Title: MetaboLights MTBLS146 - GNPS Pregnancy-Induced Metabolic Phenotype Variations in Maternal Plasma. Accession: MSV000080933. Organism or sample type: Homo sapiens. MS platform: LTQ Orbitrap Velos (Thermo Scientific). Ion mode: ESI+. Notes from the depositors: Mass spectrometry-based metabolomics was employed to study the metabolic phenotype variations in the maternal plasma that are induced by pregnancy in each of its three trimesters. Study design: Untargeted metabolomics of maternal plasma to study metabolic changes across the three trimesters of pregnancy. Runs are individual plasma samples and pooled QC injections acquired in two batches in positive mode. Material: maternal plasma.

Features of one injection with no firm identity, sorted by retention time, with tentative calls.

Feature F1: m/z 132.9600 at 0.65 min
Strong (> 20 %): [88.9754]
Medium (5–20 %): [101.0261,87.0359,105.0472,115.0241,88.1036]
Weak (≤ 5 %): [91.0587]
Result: Likely inorganic or metal-containing ion. This scan alone may not settle the call.

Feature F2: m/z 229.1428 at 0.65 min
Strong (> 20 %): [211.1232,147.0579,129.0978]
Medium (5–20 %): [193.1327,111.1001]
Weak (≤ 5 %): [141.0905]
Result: The ion is C12H21O4+. This scan alone may not settle the call. Some main peaks are unassigned, so the spectrum may be mixed.

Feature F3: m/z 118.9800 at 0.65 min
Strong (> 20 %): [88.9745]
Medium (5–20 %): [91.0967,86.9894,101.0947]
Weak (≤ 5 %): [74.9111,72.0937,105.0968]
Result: Likely inorganic or metal-containing ion. This scan alone may not settle the call.

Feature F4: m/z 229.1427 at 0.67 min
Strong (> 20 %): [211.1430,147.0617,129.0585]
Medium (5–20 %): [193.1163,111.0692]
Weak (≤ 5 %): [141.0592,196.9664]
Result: Tentative composition C12H21O4+. This scan alone may not settle the call. Some main peaks are unassigned, so the spectrum may be mixed.

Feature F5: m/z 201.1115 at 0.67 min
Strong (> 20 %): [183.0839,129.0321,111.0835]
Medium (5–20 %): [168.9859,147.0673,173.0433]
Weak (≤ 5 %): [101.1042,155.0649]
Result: Tentative composition C10H17O4+. This scan alone may not settle the call. Some main peaks are unassigned, so the spectrum may be mixed.

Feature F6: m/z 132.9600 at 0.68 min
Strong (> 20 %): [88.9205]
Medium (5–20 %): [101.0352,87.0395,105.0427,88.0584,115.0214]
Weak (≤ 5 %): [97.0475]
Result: Likely inorganic or metal-containing ion. This scan alone may not settle the call.

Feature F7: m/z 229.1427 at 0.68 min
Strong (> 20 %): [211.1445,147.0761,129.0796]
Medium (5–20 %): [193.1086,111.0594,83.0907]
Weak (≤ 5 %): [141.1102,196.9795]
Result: Tentative composition C12H21O4+. This scan alone may not settle the call. Some main peaks are unassigned, so the spectrum may be mixed.

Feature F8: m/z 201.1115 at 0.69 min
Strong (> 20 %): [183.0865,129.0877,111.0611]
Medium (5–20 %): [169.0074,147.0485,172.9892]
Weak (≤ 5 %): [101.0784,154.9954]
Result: Tentative composition C10H17O4+. This scan alone may not settle the call. Some main peaks are unassigned, so the spectrum may be mixed.
